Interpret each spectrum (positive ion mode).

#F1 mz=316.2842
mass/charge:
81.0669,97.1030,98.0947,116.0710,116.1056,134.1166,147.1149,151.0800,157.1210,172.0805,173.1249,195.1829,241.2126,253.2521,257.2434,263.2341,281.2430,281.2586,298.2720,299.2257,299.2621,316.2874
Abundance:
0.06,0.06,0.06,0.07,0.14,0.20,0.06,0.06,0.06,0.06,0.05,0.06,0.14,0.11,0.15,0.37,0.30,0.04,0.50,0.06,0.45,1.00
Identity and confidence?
Fragments with one fitting formula: 134.1166 C6H16NO2+, 116.0710 C5H10NO2+. RT = 1.2 min

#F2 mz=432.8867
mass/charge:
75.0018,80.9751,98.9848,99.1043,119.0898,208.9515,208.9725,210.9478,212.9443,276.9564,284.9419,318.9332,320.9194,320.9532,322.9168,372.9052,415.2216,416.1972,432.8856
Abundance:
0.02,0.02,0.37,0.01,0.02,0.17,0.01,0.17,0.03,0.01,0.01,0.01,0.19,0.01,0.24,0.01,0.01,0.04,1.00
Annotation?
Reads as inorganic or metal-containing ion. Confidence 0.80. RT = 0.9 min

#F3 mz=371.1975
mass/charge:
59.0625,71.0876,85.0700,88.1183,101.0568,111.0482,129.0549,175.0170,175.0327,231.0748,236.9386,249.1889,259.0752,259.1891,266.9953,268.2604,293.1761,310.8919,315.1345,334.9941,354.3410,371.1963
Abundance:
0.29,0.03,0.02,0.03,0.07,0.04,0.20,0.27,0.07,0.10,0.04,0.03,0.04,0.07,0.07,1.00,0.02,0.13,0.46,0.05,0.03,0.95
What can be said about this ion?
Losses from the precursor: C4H8 to 315.1345. Fragments with one fitting formula: 129.0549 C6H9O3+. RT = 1.0 min

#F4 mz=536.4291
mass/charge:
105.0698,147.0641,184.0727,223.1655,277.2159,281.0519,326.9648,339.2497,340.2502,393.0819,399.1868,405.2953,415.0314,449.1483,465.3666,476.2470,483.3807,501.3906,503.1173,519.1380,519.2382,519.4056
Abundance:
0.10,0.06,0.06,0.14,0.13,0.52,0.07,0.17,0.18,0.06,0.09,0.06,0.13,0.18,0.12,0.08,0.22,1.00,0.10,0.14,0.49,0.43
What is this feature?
Ion formula probably C32H58NO5+. A better scan would help confirm this. RT = 1.1 min

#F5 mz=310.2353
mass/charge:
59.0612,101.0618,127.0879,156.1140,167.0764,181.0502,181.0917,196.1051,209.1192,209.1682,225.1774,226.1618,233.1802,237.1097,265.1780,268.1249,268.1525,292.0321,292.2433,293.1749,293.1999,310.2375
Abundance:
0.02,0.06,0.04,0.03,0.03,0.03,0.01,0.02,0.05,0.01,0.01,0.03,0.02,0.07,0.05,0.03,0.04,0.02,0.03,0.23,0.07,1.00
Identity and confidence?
Ion formula C16H33NNaO3+; adduct and structure open. Another ion of the same compound would help confirm this. RT = 0.9 min

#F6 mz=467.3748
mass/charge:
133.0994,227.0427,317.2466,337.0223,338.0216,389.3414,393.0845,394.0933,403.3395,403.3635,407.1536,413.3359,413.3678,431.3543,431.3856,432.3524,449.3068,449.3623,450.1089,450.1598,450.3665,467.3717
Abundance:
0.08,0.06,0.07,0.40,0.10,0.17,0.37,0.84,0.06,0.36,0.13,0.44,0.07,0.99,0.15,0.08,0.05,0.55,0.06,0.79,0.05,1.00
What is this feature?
Ion formula probably C28H51O5+. A better scan would help confirm this. RT = 0.9 min

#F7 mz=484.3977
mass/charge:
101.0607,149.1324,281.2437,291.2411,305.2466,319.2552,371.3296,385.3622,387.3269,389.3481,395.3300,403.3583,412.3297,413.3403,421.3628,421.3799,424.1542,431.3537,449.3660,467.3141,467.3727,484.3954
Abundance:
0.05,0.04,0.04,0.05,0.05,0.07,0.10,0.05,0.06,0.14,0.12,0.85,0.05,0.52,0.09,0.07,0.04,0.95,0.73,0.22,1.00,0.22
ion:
C5H9O2+,-,-,-,-,-,C26H43O+ loss of C2H11NO4,-,C26H43O2+ loss of C2H11NO3,-,C28H43O+ loss of H11NO4,C27H47O2+ loss of CH7NO3,-,C28H45O2+ loss of H9NO3,-,-,-,C28H47O3+ loss of 2 H2O + NH3,-,-,C28H51O5+ loss of NH3,C28H54NO5+ precursor
What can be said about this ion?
Ion formula probably C28H54NO5+. Confidence 0.69. RT = 1.0 min

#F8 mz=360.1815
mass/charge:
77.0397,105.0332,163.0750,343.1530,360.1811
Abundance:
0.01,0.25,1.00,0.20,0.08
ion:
-,C7H5O+,C10H11O2+ loss of C10H15NO3,C20H23O5+ loss of NH3,C20H26NO5+ precursor
Best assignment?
[M+NH4]+ of C20H22O5; a weak lead is Di(propylene glycol) dibenzoate, CC(COCC(C)OC(=O)c1ccccc1)OC(=O)c1ccccc1 or something close to it. Confidence 0.58. RT = 0.9 min.
Ranked candidates for C20H22O5 [M+NH4]+: Di(propylene glycol) dibenzoate, CC(COCC(C)OC(=O)c1ccccc1)OC(=O)c1ccccc1: 0.40; 3-(3-benzoyloxypropoxy)propyl benzoate, O=C(OCCCOCCCOC(=O)c1ccccc1)c1ccccc1: 0.08; 2-(2-benzoyloxypropoxy)propyl benzoate, CC(COC(=O)c1ccccc1)OCC(C)OC(=O)c1ccccc1: 0.04; 2-(1-benzoyloxypropan-2-yloxy)propyl benzoate, CC(COC(=O)c1ccccc1)OC(C)COC(=O)c1ccccc1: 0.03; other: 0.45

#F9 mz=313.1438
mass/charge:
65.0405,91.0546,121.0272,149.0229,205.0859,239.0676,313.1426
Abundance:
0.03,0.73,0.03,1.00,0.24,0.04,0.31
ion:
-,C7H7+,-,C8H5O3+ loss of C11H16O,C12H13O3+ loss of C7H8O,-,C19H21O4+ precursor
What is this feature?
[M+H]+ of C19H20O4; probably Benzyl butyl phthalate, CCCCOC(=O)c1ccccc1C(=O)OCc1ccccc1 or a near isomer. Likely class: Benzene and substituted derivatives. Confidence 0.81. RT = 1.0 min.
Ranked candidates for C19H20O4 [M+H]+: Benzyl butyl phthalate, CCCCOC(=O)c1ccccc1C(=O)OCc1ccccc1: 0.45; other: 0.55

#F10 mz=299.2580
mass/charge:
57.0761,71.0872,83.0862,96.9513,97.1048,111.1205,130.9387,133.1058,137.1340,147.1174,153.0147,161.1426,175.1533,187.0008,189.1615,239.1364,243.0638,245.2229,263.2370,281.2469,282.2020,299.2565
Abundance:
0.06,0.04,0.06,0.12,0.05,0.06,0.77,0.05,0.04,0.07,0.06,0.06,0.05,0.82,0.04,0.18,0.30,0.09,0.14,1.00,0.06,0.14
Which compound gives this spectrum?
Ion formula C18H35O3+; adduct and structure open. A better scan would help confirm this. Much of the strong signal is not assigned to this ion. RT = 1.0 min

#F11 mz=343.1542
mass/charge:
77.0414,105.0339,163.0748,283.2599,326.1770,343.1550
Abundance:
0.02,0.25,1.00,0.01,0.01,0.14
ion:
-,C7H5O+,C10H11O2+ loss of C10H12O3,-,-,C20H23O5+ precursor
What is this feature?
Tentatively Di(propylene glycol) dibenzoate, CC(COCC(C)OC(=O)c1ccccc1)OC(=O)c1ccccc1 (C20H22O5, [M+H]+). Likely class: Benzene and substituted derivatives. Confidence 0.69. RT = 0.9 min.
Ranked candidates for C20H22O5 [M+H]+: Di(propylene glycol) dibenzoate, CC(COCC(C)OC(=O)c1ccccc1)OC(=O)c1ccccc1: 0.69; 2-(2-benzoyloxypropoxy)propyl benzoate, CC(COC(=O)c1ccccc1)OCC(C)OC(=O)c1ccccc1: 0.09; 3-(3-benzoyloxypropoxy)propyl benzoate, O=C(OCCCOCCCOC(=O)c1ccccc1)c1ccccc1: 0.08; 2-(1-benzoyloxypropan-2-yloxy)propyl benzoate, CC(COC(=O)c1ccccc1)OC(C)COC(=O)c1ccccc1: 0.08; other: 0.06

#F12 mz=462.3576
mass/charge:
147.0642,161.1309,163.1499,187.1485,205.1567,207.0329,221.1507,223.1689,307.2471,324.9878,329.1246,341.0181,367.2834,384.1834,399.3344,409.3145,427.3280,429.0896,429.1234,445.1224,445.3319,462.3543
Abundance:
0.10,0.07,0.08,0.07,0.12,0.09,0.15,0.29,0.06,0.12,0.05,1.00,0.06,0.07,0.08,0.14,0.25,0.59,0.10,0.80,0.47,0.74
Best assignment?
Ion formula probably C28H48NO4+. A better scan would help confirm this. Much of the strong signal is not assigned to this ion. RT = 1.1 min

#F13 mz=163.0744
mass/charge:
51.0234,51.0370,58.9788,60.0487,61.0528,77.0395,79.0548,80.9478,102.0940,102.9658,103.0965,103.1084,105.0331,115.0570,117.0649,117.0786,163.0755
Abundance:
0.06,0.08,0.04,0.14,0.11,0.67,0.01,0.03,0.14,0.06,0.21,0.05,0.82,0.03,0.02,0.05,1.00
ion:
C4H3+ loss of C6H8O2,-,-,-,-,C6H5+ loss of C4H6O2,-,-,-,-,-,-,C7H5O+ loss of C3H6O,-,-,-,C10H11O2+ precursor
What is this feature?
Ion formula probably C10H11O2+. A better scan would help confirm this. Confidence 0.87. RT = 0.9 min.
Ranked candidates: Allyl benzoate, C=CCOC(=O)c1ccccc1 as [M+H]+: 0.26; Benzoylacetone, CC(=O)CC(=O)c1ccccc1 as [M+H]+: 0.06; cyclopropyl benzoate, O=C(OC1CC1)c1ccccc1 as [M+H]+: 0.03; 3-hydroxypropyl benzoate, O=C(OCCCO)c1ccccc1 as [M+H-H2O]+: 0.03; 2-hydroxypropyl benzoate, CC(O)COC(=O)c1ccccc1 as [M+H-H2O]+: 0.03; other: 0.59

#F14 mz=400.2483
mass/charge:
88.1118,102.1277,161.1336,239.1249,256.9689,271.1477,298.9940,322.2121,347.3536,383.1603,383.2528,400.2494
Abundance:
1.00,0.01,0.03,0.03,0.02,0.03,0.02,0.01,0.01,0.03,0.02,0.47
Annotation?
Fragments with one fitting formula: 88.1118 C5H14N+. Candidate ion formulas, none certain: C24H34NO4+, score 0.69. Top candidate: [M+H]+ of C24H33NO4. RT = 1.0 min

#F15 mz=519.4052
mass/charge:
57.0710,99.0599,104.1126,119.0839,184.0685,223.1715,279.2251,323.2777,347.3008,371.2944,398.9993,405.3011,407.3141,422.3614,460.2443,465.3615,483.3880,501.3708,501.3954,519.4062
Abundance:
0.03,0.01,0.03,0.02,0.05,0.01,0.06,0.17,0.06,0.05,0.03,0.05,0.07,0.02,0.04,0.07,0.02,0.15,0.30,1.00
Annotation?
Ion formula probably C32H55O5+. RT = 1.2 min

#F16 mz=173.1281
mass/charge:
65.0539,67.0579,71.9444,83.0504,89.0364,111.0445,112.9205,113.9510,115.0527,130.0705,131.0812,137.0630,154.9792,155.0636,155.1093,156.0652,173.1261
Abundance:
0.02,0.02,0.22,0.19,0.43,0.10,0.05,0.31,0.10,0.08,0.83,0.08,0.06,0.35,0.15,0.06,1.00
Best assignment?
Losses from the precursor: C3H6 to 131.0812. Fragments with one fitting formula: 131.0812 C5H11N2O2+. RT = 1.0 min

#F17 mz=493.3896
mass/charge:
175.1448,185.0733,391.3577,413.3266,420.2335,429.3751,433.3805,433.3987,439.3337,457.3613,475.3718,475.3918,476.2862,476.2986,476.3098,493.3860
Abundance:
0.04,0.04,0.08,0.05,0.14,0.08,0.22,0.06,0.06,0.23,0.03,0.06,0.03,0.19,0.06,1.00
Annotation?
Ion formula C30H53O5+; adduct and structure open. A better scan would help confirm this. RT = 1.2 min

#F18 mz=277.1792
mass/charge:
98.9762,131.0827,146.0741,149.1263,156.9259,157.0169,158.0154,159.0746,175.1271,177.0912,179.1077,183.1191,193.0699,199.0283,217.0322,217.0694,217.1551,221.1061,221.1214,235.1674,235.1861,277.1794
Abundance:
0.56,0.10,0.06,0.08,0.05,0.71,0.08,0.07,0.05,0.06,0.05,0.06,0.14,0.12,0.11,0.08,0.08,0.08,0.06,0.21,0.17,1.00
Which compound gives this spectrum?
Ion formula probably C17H25O3+. A better scan would help confirm this. Much of the strong signal is not assigned to this ion. RT = 0.9 min

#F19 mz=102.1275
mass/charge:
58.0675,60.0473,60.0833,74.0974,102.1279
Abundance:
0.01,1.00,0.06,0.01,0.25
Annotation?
Ion formula probably C6H16N+. Much of the strong signal is not assigned to this ion. RT = 0.9 min

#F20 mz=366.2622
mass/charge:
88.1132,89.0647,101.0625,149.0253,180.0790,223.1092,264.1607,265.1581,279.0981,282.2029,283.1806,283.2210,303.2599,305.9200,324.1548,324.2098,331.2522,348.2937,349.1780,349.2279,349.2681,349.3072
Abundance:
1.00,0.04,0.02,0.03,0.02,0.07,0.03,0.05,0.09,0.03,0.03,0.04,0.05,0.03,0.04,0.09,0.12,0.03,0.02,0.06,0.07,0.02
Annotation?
Ion formula probably C21H36NO4+. A better scan would help confirm this. RT = 1.1 min

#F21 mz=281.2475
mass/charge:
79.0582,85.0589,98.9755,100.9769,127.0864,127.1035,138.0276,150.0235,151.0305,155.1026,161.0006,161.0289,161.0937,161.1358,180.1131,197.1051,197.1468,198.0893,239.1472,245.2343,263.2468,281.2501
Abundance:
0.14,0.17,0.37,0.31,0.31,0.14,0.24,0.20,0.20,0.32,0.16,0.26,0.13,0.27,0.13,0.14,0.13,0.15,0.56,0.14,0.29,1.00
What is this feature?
Not annotated. RT = 1.0 min

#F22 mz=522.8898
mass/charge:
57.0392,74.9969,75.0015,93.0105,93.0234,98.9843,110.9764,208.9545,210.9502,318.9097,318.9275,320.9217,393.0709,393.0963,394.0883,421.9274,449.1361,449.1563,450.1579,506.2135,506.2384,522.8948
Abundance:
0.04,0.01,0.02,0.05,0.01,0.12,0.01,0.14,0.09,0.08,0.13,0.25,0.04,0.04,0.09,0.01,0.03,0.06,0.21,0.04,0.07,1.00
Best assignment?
Reads as inorganic or metal-containing ion. A better scan would help confirm this. Confidence 0.55. RT = 1.0 min

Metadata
Sample origin: Homo sapiens
Material: plasma
Dataset: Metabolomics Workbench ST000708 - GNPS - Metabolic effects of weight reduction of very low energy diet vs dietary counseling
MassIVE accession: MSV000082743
